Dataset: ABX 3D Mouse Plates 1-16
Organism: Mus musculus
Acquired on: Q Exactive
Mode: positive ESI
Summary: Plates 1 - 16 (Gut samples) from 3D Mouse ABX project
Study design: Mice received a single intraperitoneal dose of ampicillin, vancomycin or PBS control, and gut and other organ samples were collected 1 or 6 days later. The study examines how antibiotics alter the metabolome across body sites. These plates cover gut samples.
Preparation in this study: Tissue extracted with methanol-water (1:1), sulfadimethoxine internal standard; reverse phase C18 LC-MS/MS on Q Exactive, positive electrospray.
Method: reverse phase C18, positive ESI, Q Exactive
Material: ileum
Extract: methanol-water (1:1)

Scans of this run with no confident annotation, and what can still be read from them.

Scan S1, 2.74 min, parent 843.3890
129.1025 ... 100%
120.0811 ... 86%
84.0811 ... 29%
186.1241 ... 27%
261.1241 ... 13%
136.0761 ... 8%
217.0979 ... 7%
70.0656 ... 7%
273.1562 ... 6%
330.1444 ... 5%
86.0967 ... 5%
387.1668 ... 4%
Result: Best ion formula, uncertain: C39H55N8O13+. Class: Polypeptides. (p = 0.83).
Assigned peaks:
  m/z 330.1444 C17H20N3O4+
  m/z 273.1562 C11H21N4O4+
  m/z 261.1241 C14H17N2O3+
  m/z 217.0979 C12H13N2O2+
  m/z 186.1241 C8H16N3O2+
  m/z 136.0761 C8H10NO+
  m/z 129.1025 C6H13N2O+
  m/z 120.0811 C8H10N+
  m/z 86.0967 C5H12N+
  m/z 84.0811 C5H10N+
  m/z 70.0656 C4H8N+

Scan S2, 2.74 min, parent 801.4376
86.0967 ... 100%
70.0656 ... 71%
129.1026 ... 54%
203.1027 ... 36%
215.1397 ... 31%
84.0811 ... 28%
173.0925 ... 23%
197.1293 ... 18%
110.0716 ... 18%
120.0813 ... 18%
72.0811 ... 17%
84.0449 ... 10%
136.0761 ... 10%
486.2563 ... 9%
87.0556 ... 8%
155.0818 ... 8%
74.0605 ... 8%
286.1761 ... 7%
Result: Low-mass fragments fit 173.0925 C7H13N2O3+, 155.0818 C7H11N2O2+, 136.0761 C8H10NO+, 129.1026 C6H13N2O+, 120.0813 C8H10N+, 110.0716 C5H8N3+, 87.0556 C3H7N2O+, 86.0967 C5H12N+, 84.0811 C5H10N+, 84.0449 C4H6NO+, 74.0605 C3H8NO+, 72.0811 C4H10N+, 70.0656 C4H8N+. Possible markers: 120.0813 (phenylalanine immonium), 110.0716 (histidine immonium), 86.0967 (leucine or isoleucine immonium). No confident formula. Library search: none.

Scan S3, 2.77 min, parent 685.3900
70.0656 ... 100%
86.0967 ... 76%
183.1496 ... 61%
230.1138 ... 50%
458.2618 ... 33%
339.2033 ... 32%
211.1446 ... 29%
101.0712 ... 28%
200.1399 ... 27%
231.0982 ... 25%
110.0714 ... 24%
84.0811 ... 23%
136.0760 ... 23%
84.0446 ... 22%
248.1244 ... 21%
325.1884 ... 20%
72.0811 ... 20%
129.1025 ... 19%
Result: Best ion formula, uncertain: C30H53N8O10+. (p = 0.70).
Assigned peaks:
  m/z 458.2618 C20H36N5O7+
  m/z 248.1244 C9H18N3O5+
  m/z 230.1138 C9H16N3O4+
  m/z 211.1446 C11H19N2O2+
  m/z 200.1399 C9H18N3O2+
  m/z 183.1496 C10H19N2O+
  m/z 136.0760 C8H10NO+
  m/z 129.1025 C6H13N2O+
  m/z 110.0714 C5H8N3+
  m/z 101.0712 C4H9N2O+
  m/z 86.0967 C5H12N+
  m/z 84.0811 C5H10N+
  m/z 84.0446 C4H6NO+
  m/z 72.0811 C4H10N+
  m/z 70.0656 C4H8N+

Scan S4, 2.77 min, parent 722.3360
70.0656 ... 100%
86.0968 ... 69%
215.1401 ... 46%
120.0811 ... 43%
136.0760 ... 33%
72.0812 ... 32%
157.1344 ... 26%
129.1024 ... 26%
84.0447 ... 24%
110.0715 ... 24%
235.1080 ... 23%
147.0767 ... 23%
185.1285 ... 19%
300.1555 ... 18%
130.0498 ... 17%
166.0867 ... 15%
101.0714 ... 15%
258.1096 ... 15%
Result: C32H48N7O12+; most likely C32H47N7O12 as [M+H]+. No structure assigned. (p = 0.81).
Assigned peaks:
  m/z 300.1555 C13H22N3O5+
  m/z 235.1080 C12H15N2O3+
  m/z 215.1401 C10H19N2O3+
  m/z 185.1285 C9H17N2O2+
  m/z 166.0867 C9H12NO2+
  m/z 157.1344 C8H17N2O+
  m/z 147.0767 C5H11N2O3+
  m/z 136.0760 C8H10NO+
  m/z 130.0498 C5H8NO3+
  m/z 129.1024 C6H13N2O+
  m/z 120.0811 C8H10N+
  m/z 110.0715 C5H8N3+
  m/z 101.0714 C4H9N2O+
  m/z 86.0968 C5H12N+
  m/z 84.0447 C4H6NO+
  m/z 72.0812 C4H10N+
  m/z 70.0656 C4H8N+

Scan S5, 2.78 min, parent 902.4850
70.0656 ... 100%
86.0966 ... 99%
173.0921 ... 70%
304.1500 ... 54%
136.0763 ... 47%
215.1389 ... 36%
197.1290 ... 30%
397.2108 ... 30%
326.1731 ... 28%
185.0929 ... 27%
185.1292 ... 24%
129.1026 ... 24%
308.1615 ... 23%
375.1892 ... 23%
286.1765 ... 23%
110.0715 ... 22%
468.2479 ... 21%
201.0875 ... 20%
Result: Best ion formula, uncertain: C39H68N9O15+. (p = 0.66).
Assigned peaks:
  m/z 397.2108 C19H25N8O2+
  m/z 326.1731 C16H20N7O+
  m/z 304.1500 C12H22N3O6+
  m/z 286.1765 C13H24N3O4+
  m/z 215.1389 C10H19N2O3+
  m/z 201.0875 C8H13N2O4+
  m/z 197.1290 C10H17N2O2+
  m/z 185.1292 C9H17N2O2+
  m/z 185.0929 C8H13N2O3+
  m/z 173.0921 C7H13N2O3+
  m/z 136.0763 C8H10NO+
  m/z 129.1026 C6H13N2O+
  m/z 110.0715 C5H8N3+
  m/z 86.0966 C5H12N+
  m/z 70.0656 C4H8N+

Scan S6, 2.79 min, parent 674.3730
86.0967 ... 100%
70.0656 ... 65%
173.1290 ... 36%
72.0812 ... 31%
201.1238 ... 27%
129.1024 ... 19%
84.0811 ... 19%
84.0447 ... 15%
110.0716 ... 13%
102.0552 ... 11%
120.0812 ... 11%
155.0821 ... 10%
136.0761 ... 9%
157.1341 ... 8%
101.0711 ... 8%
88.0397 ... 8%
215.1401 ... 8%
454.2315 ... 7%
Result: Low-mass fragments fit 173.1290 C8H17N2O2+, 157.1341 C8H17N2O+, 155.0821 C7H11N2O2+, 136.0761 C8H10NO+, 129.1024 C6H13N2O+, 120.0812 C8H10N+, 110.0716 C5H8N3+, 102.0552 C4H8NO2+, 101.0711 C4H9N2O+, 88.0397 C3H6NO2+, 86.0967 C5H12N+, 84.0811 C5H10N+, 84.0447 C4H6NO+, 72.0812 C4H10N+, 70.0656 C4H8N+. Possible markers: 86.0967 (leucine or isoleucine immonium), 84.0811 (lysine or pipecolate immonium), 84.0447 (glutamate or glutamine fragment). No confident formula. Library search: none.

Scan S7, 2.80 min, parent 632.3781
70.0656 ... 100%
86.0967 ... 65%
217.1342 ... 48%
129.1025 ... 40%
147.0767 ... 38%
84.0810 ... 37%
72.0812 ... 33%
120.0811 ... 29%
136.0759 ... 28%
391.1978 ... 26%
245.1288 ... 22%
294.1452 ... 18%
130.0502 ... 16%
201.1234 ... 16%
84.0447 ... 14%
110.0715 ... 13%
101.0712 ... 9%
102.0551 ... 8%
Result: C31H50N7O7+; most likely C31H49N7O7 as [M+H]+. No structure assigned. (p = 0.90).
Assigned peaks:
  m/z 391.1978 C19H27N4O5+
  m/z 294.1452 C14H20N3O4+
  m/z 245.1288 C14H17N2O2+
  m/z 217.1342 C13H17N2O+
  m/z 201.1234 C9H17N2O3+
  m/z 147.0767 C5H11N2O3+
  m/z 136.0759 C8H10NO+
  m/z 130.0502 C5H8NO3+
  m/z 129.1025 C6H13N2O+
  m/z 120.0811 C8H10N+
  m/z 110.0715 C5H8N3+
  m/z 102.0551 C4H8NO2+
  m/z 101.0712 C4H9N2O+
  m/z 86.0967 C5H12N+
  m/z 84.0810 C5H10N+
  m/z 84.0447 C4H6NO+
  m/z 72.0812 C4H10N+
  m/z 70.0656 C4H8N+

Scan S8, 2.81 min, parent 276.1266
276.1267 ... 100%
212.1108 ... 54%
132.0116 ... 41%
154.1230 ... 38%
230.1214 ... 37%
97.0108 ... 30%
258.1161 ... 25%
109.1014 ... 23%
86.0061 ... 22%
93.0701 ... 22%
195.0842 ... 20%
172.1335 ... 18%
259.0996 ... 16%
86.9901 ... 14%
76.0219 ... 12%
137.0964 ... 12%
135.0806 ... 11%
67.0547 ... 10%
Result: [M+H]+ of C12H21NO4S; best candidate, uncertain: 2-(7-carboxyheptyl)-1,3-thiazolidine-4-carboxylic acid, O=C(O)CCCCCCCC1NC(C(=O)O)CS1. Class: Carboxylic acids and derivatives. (p = 0.68).
Structure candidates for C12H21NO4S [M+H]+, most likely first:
  2-(7-carboxyheptyl)-1,3-thiazolidine-4-carboxylic acid, O=C(O)CCCCCCCC1NC(C(=O)O)CS1 (68%)
  other (32%)
Assigned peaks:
  m/z 276.1267 precursor
  m/z 259.0996 C12H19O4S+
  m/z 258.1161 C12H20NO3S+
  m/z 230.1214 C11H20NO2S+
  m/z 212.1108 C11H18NOS+
  m/z 195.0842 C11H15OS+
  m/z 172.1335 C9H18NO2+
  m/z 154.1230 C9H16NO+
  m/z 137.0964 C9H13O+
  m/z 135.0806 C9H11O+
  m/z 132.0116 C4H6NO2S+
  m/z 109.1014 C8H13+
  m/z 97.0108 C5H5S+
  m/z 93.0701 C7H9+
  m/z 86.9901 C3H3OS+
  m/z 86.0061 C3H4NS+
  m/z 76.0219 C2H6NS+
  m/z 67.0547 C5H7+

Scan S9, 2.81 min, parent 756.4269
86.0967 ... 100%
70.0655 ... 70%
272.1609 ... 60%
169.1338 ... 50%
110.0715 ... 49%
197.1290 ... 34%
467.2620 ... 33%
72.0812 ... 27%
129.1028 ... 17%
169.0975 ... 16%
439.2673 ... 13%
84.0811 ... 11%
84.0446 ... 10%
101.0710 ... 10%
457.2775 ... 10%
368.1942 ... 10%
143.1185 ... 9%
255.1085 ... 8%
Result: Low-mass fragments fit 169.1338 C9H17N2O+, 169.0975 C8H13N2O2+, 143.1185 C7H15N2O+, 129.1028 C6H13N2O+, 110.0715 C5H8N3+, 101.0710 C4H9N2O+, 86.0967 C5H12N+, 84.0811 C5H10N+, 84.0446 C4H6NO+, 72.0812 C4H10N+, 70.0655 C4H8N+. Possible markers: 110.0715 (histidine immonium), 86.0967 (leucine or isoleucine immonium), 70.0655 (proline immonium). Tentative formulas, best first: C37H62N3O13+ (score 0.16, explains 100%). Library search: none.

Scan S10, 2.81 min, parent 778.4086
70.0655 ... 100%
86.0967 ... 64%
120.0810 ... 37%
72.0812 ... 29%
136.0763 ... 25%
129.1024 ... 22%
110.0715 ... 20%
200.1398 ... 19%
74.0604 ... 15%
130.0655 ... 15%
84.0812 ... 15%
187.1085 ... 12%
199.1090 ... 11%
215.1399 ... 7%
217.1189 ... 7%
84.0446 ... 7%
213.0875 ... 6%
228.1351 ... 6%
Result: Low-mass fragments fit 136.0763 C8H10NO+, 130.0655 C9H8N+, 129.1024 C6H13N2O+, 120.0810 C8H10N+, 110.0715 C5H8N3+, 86.0967 C5H12N+, 84.0812 C5H10N+, 84.0446 C4H6NO+, 74.0604 C3H8NO+, 72.0812 C4H10N+, 70.0655 C4H8N+. Possible markers: 136.0763 (tyrosine immonium), 130.0655 (indole methylene), 120.0810 (phenylalanine immonium). No confident formula. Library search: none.

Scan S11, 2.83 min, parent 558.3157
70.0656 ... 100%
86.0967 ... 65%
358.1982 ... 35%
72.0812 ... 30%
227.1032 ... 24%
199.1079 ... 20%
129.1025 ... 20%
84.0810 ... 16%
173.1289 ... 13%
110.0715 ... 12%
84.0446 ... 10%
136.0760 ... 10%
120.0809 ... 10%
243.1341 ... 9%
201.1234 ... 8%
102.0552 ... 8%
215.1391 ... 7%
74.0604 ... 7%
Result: Best ion formula, uncertain: C25H44N5O9+. This scan alone may not settle the call. (p = 0.73).
Assigned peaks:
  m/z 358.1982 C16H28N3O6+
  m/z 243.1341 C11H19N2O4+
  m/z 227.1032 C10H15N2O4+
  m/z 215.1391 C10H19N2O3+
  m/z 201.1234 C9H17N2O3+
  m/z 199.1079 C9H15N2O3+
  m/z 173.1289 C8H17N2O2+
  m/z 136.0760 C8H10NO+
  m/z 129.1025 C6H13N2O+
  m/z 120.0809 C8H10N+
  m/z 110.0715 C5H8N3+
  m/z 102.0552 C4H8NO2+
  m/z 86.0967 C5H12N+
  m/z 84.0810 C5H10N+
  m/z 84.0446 C4H6NO+
  m/z 74.0604 C3H8NO+
  m/z 72.0812 C4H10N+
  m/z 70.0656 C4H8N+

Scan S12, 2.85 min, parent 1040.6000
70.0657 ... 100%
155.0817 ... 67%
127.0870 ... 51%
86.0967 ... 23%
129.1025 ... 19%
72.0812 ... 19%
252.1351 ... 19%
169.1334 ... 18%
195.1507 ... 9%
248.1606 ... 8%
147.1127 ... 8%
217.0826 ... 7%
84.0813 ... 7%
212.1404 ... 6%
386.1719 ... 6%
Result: Low-mass fragments fit 155.0817 C7H11N2O2+, 147.1127 C6H15N2O2+, 129.1025 C6H13N2O+, 127.0870 C6H11N2O+, 86.0967 C5H12N+, 84.0813 C5H10N+, 72.0812 C4H10N+, 70.0657 C4H8N+. Possible markers: 86.0967 (leucine or isoleucine immonium), 70.0657 (proline immonium). No confident formula. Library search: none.

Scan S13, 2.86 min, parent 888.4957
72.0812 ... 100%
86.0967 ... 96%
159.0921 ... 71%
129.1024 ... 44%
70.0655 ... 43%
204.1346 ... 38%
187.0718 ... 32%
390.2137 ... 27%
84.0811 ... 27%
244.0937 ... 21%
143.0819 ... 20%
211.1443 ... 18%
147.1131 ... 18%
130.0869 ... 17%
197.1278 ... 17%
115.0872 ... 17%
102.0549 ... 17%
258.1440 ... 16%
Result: Best ion formula, uncertain: C41H66N11O11+. (p = 0.65).
Assigned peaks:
  m/z 211.1443 C11H19N2O2+
  m/z 204.1346 C8H18N3O3+
  m/z 187.0718 C7H11N2O4+
  m/z 159.0921 C10H11N2+
  m/z 147.1131 C6H15N2O2+
  m/z 143.0819 C6H11N2O2+
  m/z 130.0869 C6H12NO2+
  m/z 129.1024 C6H13N2O+
  m/z 115.0872 C5H11N2O+
  m/z 102.0549 C4H8NO2+
  m/z 86.0967 C5H12N+
  m/z 84.0811 C5H10N+
  m/z 72.0812 C4H10N+
  m/z 70.0655 C4H8N+

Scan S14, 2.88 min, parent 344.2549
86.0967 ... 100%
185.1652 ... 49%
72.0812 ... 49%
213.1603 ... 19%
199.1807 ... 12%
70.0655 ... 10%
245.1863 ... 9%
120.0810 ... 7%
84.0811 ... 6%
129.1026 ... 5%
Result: Tentatively Val-Leu-Ile, CCC(C)C(NC(=O)C(CC(C)C)NC(=O)C(N)C(C)C)C(=O)O or a related isomer (C17H33N3O4, [M+H]+). Class: Polypeptides. (p = 0.52).
Structure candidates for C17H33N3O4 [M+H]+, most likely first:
  Val-Ile-Ile, CCC(C)C(NC(=O)C(NC(=O)C(N)C(C)C)C(C)CC)C(=O)O (6%)
  Val-Ile-Leu, CCC(C)C(NC(=O)C(N)C(C)C)C(=O)NC(CC(C)C)C(=O)O (4%)
  Val-Leu-Ile, CCC(C)C(NC(=O)C(CC(C)C)NC(=O)C(N)C(C)C)C(=O)O (3%)
  other (87%)
Assigned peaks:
  m/z 245.1863 C12H25N2O3+
  m/z 213.1603 C11H21N2O2+
  m/z 199.1807 C11H23N2O+
  m/z 185.1652 C10H21N2O+
  m/z 129.1026 C6H13N2O+
  m/z 120.0810 C8H10N+
  m/z 86.0967 C5H12N+
  m/z 84.0811 C5H10N+
  m/z 72.0812 C4H10N+
  m/z 70.0655 C4H8N+

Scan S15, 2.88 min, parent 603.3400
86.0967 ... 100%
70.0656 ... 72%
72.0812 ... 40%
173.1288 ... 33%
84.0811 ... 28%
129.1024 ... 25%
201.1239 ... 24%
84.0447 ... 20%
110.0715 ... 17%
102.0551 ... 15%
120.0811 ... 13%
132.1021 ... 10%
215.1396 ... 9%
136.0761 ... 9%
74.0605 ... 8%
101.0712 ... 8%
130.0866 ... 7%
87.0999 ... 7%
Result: Low-mass fragments fit 173.1288 C8H17N2O2+, 136.0761 C8H10NO+, 132.1021 C6H14NO2+, 130.0866 C6H12NO2+, 129.1024 C6H13N2O+, 120.0811 C8H10N+, 110.0715 C5H8N3+, 102.0551 C4H8NO2+, 101.0712 C4H9N2O+, 86.0967 C5H12N+, 84.0811 C5H10N+, 84.0447 C4H6NO+, 74.0605 C3H8NO+, 72.0812 C4H10N+, 70.0656 C4H8N+. Possible markers: 110.0715 (histidine immonium), 86.0967 (leucine or isoleucine immonium), 84.0811 (lysine or pipecolate immonium). No confident formula. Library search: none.
